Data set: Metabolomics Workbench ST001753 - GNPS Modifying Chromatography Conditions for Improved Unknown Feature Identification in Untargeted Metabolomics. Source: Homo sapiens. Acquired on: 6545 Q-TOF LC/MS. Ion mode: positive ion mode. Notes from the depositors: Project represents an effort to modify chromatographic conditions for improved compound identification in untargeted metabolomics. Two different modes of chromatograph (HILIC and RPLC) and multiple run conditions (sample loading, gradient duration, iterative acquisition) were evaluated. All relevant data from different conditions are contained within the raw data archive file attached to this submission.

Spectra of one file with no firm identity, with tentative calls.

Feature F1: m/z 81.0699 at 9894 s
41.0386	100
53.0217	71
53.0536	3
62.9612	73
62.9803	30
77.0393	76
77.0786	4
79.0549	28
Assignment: Best ion formula, uncertain: C6H9+. Much of the strong signal is not assigned to this ion.

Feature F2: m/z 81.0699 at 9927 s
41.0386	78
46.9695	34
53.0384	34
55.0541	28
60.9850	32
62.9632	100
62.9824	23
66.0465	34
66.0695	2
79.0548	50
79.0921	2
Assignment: Best ion formula, uncertain: C6H9+.

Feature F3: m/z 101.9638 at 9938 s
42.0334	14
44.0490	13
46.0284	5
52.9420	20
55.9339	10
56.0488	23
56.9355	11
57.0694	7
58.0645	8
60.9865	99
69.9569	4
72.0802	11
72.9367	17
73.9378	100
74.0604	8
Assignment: Reads as inorganic or metal-containing ion. Estimated probability 0.80.
